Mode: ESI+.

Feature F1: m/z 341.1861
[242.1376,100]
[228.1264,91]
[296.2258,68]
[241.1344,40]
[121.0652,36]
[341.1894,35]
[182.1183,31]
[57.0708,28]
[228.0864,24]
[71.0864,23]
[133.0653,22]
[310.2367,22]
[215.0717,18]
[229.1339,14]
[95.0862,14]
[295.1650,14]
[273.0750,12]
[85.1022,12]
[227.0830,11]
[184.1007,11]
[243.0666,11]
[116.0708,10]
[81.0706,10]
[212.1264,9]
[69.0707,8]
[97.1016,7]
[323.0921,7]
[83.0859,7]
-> Tentative composition C20H25N2O3+. It comes off at 739 s.
Peak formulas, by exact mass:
57.0708 C4H9+
69.0707 C5H9+
71.0864 C5H11+
81.0706 C6H9+
83.0859 C6H11+
85.1022 C6H13+
95.0862 C7H11+
97.1016 C7H13+
116.0708 C5H10NO2+
121.0652 C8H9O+
133.0653 C9H9O+
182.1183 C10H16NO2+ (loss of C10H9NO)
184.1007 C12H12N2+•
215.0717 C13H11O3+ (loss of C7H14N2)
227.0830 C13H11N2O2+ (loss of C7H14O)
228.1264 C14H16N2O+•
229.1339 C14H17N2O+ (loss of C6H8O2)
241.1344 C15H17N2O+ (loss of C5H8O2)
341.1894 C20H25N2O3+ (precursor)

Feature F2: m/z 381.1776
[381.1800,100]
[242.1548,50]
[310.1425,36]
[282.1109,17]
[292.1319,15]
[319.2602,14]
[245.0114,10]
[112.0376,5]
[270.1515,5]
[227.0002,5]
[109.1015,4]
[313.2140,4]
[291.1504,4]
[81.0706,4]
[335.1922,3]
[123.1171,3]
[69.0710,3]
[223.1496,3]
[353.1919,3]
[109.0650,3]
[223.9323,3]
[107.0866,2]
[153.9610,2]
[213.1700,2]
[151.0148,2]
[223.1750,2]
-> Fragments with one fitting formula: 123.1171 C9H15+, 109.1015 C8H13+, 109.0650 C7H9O+, 81.0706 C6H9+. Formula: undetermined. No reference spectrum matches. It comes off at 740 s.

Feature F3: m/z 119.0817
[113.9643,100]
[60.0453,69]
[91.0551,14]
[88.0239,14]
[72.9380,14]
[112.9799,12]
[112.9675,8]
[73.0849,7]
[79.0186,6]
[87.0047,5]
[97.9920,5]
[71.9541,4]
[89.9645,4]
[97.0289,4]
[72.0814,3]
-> Tentative composition C4H11N2O2+. This spectrum alone may not be enough to confirm it. Some main peaks are unassigned, so the spectrum may be mixed. It comes off at 740 s.

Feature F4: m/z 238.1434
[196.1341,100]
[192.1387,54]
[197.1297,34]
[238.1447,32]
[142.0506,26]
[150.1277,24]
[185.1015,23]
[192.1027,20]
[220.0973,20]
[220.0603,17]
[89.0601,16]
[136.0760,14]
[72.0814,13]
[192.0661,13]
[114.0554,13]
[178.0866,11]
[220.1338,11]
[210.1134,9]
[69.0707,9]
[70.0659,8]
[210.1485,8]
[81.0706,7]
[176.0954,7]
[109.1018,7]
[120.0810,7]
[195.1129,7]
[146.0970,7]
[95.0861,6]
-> Likely formula C13H19NO3 ([M+H]+, ion C13H20NO3+). It comes off at 741 s.
Peak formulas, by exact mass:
69.0707 C5H9+ (loss of C8H11NO3)
70.0659 C4H8N+ (loss of C9H12O3)
72.0814 C4H10N+ (loss of C9H10O3)
81.0706 C6H9+ (loss of C7H11NO3)
95.0861 C7H11+ (loss of C6H9NO3)
109.1018 C8H13+ (loss of C5H7NO3)
114.0554 C5H8NO2+ (loss of C8H12O)
120.0810 C8H10N+ (loss of C5H10O3)
136.0760 C8H10NO+ (loss of C5H10O2)
142.0506 C6H8NO3+ (loss of C7H12)
146.0970 C10H12N+ (loss of C3H8O3)
150.1277 C10H16N+ (loss of C3H4O3)
178.0866 C10H12NO2+ (loss of C3H8O)
192.1027 C11H14NO2+ (loss of C2H6O)
192.1387 C12H18NO+ (loss of CH2O2)
196.1341 C11H18NO2+ (loss of C2H2O)
210.1134 C11H16NO3+ (loss of C2H4)
220.1338 C13H18NO2+ (loss of H2O)
238.1447 C13H20NO3+ (precursor)

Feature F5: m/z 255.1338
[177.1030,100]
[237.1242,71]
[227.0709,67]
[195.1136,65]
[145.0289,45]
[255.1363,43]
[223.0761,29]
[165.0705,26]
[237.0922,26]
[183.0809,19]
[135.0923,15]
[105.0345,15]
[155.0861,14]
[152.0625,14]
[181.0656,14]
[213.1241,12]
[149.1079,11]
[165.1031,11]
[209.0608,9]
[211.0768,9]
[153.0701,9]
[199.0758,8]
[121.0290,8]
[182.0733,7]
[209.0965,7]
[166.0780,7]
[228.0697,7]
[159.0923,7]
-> Tentative composition C12H19N2O4+. Another ion of the same compound would help confirm this. It comes off at 740 s.
Peak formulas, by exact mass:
105.0345 C7H5O+ (loss of C5H14N2O3)
121.0290 C7H5O2+ (loss of C5H14N2O2)
135.0923 C8H11N2+ (loss of C4H8O4)
145.0289 C9H5O2+ (loss of C3H14N2O2)
149.1079 C9H13N2+ (loss of C3H6O4)
159.0923 C10H11N2+ (loss of C2H8O4)
165.1031 C9H13N2O+ (loss of C3H6O3)
177.1030 C10H13N2O+ (loss of C2H6O3)
195.1136 C10H15N2O2+ (loss of C2H4O2)
213.1241 C10H17N2O3+ (loss of C2H2O)
237.1242 C12H17N2O3+ (loss of H2O)
255.1363 C12H19N2O4+ (precursor)

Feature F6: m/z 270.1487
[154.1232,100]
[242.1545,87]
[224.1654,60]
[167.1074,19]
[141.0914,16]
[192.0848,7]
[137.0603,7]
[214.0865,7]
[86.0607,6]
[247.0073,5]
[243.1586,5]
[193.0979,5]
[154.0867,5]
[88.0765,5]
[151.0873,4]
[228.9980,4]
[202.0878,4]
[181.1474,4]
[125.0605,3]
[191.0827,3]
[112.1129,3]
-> Losses from the precursor: CO to 242.1545. Fragments with one fitting formula: 154.1232 C9H16NO+, 141.0914 C8H13O2+, 137.0603 C8H9O2+, 86.0607 C4H8NO+. Formula: undetermined. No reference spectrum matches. It comes off at 740 s.

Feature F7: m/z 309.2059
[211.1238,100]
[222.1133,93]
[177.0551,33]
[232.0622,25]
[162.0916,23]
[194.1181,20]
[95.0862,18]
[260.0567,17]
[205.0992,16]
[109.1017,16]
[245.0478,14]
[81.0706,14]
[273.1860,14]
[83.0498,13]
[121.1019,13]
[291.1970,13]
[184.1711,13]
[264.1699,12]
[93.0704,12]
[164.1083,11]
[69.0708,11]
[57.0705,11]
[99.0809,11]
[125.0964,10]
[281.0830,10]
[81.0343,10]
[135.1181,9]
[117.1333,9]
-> Tentative composition C18H29O4+. Another ion of the same compound would help confirm this. It comes off at 740 s.

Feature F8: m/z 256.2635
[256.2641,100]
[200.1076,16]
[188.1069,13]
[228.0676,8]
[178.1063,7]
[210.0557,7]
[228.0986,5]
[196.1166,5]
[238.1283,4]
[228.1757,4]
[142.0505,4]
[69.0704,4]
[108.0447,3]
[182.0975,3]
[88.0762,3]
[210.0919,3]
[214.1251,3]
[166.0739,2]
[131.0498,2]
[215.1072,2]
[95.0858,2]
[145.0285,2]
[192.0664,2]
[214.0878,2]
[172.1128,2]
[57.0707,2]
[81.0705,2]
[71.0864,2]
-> Fragments with one fitting formula: 88.0762 C4H10NO+, 71.0864 C5H11+, 69.0704 C5H9+, 57.0707 C4H9+. Formula: undetermined. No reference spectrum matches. It comes off at 740 s.

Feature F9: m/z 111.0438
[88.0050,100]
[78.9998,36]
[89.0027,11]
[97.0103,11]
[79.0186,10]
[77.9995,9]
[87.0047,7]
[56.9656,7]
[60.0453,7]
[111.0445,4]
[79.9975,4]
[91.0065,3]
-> Tentative composition C6H7O2+. May be an in-source fragment. Some main peaks are unassigned, so the spectrum may be mixed. It comes off at 741 s.

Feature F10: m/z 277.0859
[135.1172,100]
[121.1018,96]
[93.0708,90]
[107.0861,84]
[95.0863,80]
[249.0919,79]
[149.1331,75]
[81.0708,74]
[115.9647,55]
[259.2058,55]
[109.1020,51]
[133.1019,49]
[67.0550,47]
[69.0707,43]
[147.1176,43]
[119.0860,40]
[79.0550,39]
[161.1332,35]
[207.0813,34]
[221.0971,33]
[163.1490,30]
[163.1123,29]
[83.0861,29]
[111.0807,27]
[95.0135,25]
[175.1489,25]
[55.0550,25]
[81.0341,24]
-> Losses from the precursor: CO to 249.0919. Fragments with one fitting formula: 163.1123 C11H15O+, 135.1172 C10H15+, 133.1019 C10H13+, 121.1018 C9H13+, 119.0860 C9H11+, 111.0807 C7H11O+, 109.1020 C8H13+, 107.0861 C8H11+, 95.0863 C7H11+, 95.0135 C5H3O2+, 93.0708 C7H9+, 83.0861 C6H11+, 81.0341 C5H5O+, 79.0550 C6H7+, 69.0707 C5H9+, 67.0550 C5H7+. Formula: undetermined. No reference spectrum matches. It comes off at 741 s.

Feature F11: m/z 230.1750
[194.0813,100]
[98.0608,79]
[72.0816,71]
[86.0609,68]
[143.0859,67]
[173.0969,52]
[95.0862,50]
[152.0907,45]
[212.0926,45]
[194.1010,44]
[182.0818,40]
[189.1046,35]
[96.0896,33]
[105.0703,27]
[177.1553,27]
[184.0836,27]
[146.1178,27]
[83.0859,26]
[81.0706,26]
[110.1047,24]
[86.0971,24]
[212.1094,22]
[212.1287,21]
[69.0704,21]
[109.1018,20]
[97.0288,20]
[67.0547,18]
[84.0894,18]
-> Likely formula C12H23NO3 ([M+H]+, ion C12H24NO3+). It comes off at 740 s.

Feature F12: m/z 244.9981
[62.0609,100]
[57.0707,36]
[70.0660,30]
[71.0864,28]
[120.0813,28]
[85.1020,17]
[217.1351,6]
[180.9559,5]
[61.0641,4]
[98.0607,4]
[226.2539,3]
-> Formula: undetermined. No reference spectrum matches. It comes off at 740 s.

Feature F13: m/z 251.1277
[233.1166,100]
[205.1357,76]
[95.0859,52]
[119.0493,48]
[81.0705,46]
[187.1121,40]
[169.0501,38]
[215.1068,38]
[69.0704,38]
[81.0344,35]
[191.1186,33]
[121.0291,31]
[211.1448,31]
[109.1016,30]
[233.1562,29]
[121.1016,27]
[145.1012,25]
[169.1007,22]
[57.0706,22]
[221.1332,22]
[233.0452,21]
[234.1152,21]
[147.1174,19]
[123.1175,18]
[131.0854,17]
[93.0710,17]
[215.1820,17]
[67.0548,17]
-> Losses from the precursor: 2 H2O to 215.1068, CH2O2 + H2O to 187.1121. Fragments with one fitting formula: 147.1174 C11H15+, 123.1175 C9H15+, 121.1016 C9H13+, 119.0493 C8H7O+, 109.1016 C8H13+, 95.0859 C7H11+, 81.0705 C6H9+, 81.0344 C5H5O+, 69.0704 C5H9+, 67.0548 C5H7+, 57.0706 C4H9+. Formula: undetermined. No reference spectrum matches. It comes off at 741 s.

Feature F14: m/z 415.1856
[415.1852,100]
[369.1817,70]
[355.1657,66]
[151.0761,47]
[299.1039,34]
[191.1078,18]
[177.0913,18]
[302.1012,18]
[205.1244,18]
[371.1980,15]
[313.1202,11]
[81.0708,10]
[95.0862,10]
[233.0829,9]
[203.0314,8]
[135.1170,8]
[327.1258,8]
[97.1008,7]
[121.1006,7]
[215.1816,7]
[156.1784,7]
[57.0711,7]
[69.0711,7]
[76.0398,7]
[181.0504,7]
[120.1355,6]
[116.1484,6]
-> Losses from the precursor: CO2 to 371.1980, CH2O2 to 369.1817, C2H4O2 to 355.1657. Tentative formulas, best first: C22H27N2O6+ (score 0.86, explains 73%). The first would be C22H26N2O6 as [M+H]+. Under C22H27N2O6+: peaks explained: 371.1980 C21H27N2O4+, 369.1817 C21H25N2O4+, 355.1657 C20H23N2O4+, 313.1202 C17H17N2O4+, 299.1039 C16H15N2O4+, 233.0829 C13H13O4+, 203.0314 C6H7N2O6+, 191.1078 C12H15O2+, 181.0504 C9H9O4+, 177.0913 C11H13O2+, 151.0761 C9H11O2+, 135.1170 C10H15+, 97.1008 C7H13+, 95.0862 C7H11+, 81.0708 C6H9+, 76.0398 C2H6NO2+, 69.0711 C5H9+, 57.0711 C4H9+. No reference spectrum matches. It comes off at 739 s.

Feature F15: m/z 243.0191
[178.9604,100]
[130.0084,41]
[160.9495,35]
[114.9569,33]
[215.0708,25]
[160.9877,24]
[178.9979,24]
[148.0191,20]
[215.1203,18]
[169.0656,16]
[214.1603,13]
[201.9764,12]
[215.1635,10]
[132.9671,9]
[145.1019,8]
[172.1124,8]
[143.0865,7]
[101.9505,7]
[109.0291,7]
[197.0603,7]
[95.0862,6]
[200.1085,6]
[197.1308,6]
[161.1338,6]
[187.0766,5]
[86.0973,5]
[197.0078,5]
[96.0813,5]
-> Fragments with one fitting formula: 109.0291 C6H5O2+. Formula: undetermined. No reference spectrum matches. It comes off at 741 s.

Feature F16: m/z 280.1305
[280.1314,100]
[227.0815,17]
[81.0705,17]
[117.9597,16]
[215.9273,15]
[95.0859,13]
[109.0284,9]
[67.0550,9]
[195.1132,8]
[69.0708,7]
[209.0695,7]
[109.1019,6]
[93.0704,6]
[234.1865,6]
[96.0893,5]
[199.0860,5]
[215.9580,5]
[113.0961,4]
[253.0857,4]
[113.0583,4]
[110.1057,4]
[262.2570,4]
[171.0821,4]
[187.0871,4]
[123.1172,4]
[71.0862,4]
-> The ion is C16H19NNaO2+. Another ion of the same compound would help confirm this. It comes off at 739 s.

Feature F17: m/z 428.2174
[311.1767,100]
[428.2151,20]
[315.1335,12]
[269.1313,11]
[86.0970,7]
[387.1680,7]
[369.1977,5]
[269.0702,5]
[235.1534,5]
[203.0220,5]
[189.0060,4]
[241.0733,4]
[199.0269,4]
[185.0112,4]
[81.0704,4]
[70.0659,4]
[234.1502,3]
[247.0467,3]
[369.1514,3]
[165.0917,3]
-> Tentative composition C23H30N3O5+. It comes off at 740 s.
Peak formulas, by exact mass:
86.0970 C5H12N+
311.1767 C19H23N2O2+ (loss of C4H7NO3)
428.2151 C23H30N3O5+ (precursor)

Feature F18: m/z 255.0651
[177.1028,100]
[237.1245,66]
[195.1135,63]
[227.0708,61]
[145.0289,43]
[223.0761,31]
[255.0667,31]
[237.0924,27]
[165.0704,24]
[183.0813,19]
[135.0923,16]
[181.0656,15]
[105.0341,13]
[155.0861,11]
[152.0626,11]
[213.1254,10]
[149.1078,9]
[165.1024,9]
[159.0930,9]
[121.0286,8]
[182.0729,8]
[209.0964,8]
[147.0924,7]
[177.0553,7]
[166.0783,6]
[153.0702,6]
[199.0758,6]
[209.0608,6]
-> Likely formula C15H10O4 ([M+H]+, ion C15H11O4+). It comes off at 739 s.

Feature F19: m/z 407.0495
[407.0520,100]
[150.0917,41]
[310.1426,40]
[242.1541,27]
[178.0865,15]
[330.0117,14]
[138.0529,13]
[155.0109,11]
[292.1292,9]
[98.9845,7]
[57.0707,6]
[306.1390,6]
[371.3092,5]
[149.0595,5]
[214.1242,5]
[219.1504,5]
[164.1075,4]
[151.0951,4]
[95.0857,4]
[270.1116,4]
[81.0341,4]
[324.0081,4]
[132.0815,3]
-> Fragments with one fitting formula: 164.1075 C10H14NO+, 150.0917 C9H12NO+, 132.0815 C9H10N+, 95.0857 C7H11+, 81.0341 C5H5O+. Formula: undetermined. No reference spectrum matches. It comes off at 741 s.

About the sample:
Source given for the study: cereal vinegar sediment (food)
Instrument: Q Exactive HF-X
Preparation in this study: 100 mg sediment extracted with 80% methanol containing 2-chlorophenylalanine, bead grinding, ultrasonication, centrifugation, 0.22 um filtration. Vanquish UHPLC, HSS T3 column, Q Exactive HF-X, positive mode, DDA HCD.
Sample metadata: material: cereal vinegar sediment; method: positive mode, HSS T3, Q Exactive HF-X; extract: 80% methanol
Project: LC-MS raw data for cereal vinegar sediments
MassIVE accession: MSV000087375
